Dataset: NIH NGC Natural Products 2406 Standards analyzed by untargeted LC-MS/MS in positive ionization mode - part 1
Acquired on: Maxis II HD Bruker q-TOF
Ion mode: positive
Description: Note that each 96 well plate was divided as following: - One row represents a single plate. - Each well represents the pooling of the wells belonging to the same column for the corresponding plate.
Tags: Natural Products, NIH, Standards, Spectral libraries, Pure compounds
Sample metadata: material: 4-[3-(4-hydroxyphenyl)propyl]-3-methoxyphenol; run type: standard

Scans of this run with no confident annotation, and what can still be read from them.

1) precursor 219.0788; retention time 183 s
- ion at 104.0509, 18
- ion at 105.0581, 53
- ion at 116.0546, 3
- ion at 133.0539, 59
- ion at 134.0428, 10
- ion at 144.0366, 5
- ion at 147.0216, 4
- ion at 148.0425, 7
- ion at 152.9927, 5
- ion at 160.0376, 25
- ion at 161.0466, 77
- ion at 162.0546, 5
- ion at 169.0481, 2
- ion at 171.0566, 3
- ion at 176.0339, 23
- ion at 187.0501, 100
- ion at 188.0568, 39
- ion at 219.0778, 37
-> Peaks explained: 187.0501 C10H7N2O2+, 176.0339 C9H6NO3+, 162.0546 C9H8NO2+, 160.0376 C9H6NO2+, 104.0509 C7H6N+. Ion C11H11N2O3+, likely [M+H]+ of C11H10N2O3; structure open.

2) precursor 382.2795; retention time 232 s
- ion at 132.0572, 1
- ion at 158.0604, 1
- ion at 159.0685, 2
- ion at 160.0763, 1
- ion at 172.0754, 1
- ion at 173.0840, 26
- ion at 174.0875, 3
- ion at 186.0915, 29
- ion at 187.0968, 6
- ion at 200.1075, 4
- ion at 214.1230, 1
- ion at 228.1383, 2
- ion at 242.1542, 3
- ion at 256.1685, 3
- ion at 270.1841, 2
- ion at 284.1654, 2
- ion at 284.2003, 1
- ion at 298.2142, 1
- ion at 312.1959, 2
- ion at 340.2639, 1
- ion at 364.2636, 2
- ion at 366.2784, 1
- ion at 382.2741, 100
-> Fragments: 200.1075 C13H14NO+, 186.0915 C12H12NO+. Ion C25H36NO2+, likely [M+H]+ of C25H35NO2; structure open.

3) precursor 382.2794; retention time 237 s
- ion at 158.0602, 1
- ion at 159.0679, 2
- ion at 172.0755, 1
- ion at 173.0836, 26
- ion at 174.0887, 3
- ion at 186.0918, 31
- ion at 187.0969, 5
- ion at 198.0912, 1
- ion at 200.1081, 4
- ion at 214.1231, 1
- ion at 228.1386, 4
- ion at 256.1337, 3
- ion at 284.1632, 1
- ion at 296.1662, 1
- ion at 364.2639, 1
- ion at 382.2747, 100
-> Ion C25H36NO2+, likely [M+H]+ of C25H35NO2; structure open.

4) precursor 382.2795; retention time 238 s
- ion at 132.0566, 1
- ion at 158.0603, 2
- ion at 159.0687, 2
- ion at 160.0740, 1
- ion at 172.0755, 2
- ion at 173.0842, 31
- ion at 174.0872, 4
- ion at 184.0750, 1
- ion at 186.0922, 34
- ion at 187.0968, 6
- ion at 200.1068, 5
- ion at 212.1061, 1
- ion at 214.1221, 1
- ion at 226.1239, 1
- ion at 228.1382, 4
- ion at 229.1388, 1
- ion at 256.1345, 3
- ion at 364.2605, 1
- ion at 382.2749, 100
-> Fragments: 256.1345 C16H18NO2+, 228.1382 C15H18NO+, 200.1068 C13H14NO+, 186.0922 C12H12NO+. Ion C25H36NO2+, likely [M+H]+ of C25H35NO2; structure open.

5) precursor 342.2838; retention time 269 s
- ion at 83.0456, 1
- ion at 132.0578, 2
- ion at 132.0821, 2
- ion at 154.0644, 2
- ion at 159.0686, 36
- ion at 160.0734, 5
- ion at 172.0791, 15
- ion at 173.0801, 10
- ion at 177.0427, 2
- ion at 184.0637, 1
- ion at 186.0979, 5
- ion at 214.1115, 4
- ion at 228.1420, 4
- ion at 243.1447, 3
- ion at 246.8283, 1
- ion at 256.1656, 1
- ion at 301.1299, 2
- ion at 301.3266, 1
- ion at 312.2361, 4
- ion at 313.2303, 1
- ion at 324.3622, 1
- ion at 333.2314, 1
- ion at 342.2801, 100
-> Main product ions: 154.0644 C11H8N+, 132.0821 C9H10N+. Ion C23H36NO+, likely [M+H]+ of C23H35NO; structure open.

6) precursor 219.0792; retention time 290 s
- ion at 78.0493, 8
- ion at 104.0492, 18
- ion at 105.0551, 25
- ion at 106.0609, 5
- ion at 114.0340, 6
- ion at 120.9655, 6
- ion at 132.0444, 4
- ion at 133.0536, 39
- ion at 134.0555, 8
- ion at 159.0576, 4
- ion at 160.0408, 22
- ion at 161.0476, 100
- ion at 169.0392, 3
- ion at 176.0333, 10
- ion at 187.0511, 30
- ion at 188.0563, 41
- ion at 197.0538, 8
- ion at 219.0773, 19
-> Mass differences fit CH4O to 187.0511. Peaks explained: 187.0511 C10H7N2O2+, 176.0333 C9H6NO3+, 160.0408 C9H6NO2+, 104.0492 C7H6N+. Ion C11H11N2O3+, likely [M+H]+ of C11H10N2O3; structure open.

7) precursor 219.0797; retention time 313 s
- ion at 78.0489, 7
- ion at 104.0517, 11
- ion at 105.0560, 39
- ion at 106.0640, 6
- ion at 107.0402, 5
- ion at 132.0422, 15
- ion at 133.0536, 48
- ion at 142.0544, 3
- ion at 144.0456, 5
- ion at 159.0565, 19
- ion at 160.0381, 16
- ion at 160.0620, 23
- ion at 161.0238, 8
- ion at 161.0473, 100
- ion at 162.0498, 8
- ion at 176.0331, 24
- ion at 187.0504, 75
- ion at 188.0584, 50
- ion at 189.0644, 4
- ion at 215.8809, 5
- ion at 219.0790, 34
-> Fragments: 187.0504 C10H7N2O2+, 176.0331 C9H6NO3+, 161.0238 C9H5O3+, 160.0381 C9H6NO2+, 159.0565 C9H7N2O+, 106.0640 C7H8N+. Ion C11H11N2O3+, likely [M+H]+ of C11H10N2O3; structure open.

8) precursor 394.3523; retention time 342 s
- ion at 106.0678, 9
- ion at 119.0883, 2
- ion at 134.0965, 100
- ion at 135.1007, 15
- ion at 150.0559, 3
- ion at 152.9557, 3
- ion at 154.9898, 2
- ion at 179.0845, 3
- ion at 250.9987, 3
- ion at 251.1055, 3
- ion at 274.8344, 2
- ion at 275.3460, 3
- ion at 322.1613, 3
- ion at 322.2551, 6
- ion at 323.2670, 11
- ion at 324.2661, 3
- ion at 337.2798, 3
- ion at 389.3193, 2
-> Main product ions: 322.2551 C23H32N+, 134.0965 C9H12N+. [M+H]+ of C28H43N, probably DODPA, CC(C)(C)CC(C)(C)c1ccc(Nc2ccc(C(C)(C)CC(C)(C)C)cc2)cc1.
Chance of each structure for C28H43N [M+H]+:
- DODPA, CC(C)(C)CC(C)(C)c1ccc(Nc2ccc(C(C)(C)CC(C)(C)C)cc2)cc1 (77%)
- other (23%)

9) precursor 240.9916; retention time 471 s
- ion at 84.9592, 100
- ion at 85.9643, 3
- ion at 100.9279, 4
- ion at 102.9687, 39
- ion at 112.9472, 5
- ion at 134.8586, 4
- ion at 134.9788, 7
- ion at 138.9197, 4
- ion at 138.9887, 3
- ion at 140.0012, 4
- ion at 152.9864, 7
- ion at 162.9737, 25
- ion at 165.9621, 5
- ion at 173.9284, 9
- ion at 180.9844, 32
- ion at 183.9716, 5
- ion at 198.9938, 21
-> Reads as inorganic or metal-containing ion.

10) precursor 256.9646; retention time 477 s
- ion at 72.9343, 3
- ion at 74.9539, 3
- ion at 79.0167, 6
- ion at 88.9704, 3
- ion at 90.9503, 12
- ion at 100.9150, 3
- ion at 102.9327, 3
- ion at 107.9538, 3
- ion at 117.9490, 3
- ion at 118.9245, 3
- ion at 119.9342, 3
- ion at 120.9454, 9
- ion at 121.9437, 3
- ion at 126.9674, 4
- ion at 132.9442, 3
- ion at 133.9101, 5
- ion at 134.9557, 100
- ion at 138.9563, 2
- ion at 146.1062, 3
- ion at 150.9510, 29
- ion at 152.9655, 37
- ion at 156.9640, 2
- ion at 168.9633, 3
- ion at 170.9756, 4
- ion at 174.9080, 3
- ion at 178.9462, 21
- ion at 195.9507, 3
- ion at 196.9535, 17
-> Reads as inorganic or metal-containing ion.

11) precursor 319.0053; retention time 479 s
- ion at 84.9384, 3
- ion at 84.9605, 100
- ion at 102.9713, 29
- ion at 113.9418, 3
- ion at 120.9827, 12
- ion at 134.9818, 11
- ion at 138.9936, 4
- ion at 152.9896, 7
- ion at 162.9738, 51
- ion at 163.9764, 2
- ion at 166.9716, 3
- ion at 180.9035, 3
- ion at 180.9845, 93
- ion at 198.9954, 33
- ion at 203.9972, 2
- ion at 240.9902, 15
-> Reads as inorganic or metal-containing ion.

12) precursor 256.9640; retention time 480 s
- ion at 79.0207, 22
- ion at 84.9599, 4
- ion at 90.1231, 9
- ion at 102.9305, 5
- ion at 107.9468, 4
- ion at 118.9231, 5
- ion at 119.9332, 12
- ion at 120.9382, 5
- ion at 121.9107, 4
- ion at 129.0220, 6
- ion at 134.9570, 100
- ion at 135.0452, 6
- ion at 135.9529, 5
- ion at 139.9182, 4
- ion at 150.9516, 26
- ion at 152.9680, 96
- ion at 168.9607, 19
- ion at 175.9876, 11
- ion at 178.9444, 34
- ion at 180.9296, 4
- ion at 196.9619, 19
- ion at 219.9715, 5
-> Reads as inorganic or metal-containing ion.

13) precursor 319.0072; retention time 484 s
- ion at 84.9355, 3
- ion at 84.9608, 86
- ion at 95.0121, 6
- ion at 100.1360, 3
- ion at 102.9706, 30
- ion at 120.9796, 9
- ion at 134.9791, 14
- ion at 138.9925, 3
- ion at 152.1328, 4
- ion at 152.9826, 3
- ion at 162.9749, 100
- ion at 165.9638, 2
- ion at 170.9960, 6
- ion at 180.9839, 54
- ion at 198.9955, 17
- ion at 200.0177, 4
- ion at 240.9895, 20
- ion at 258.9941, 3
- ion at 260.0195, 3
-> Reads as inorganic or metal-containing ion.
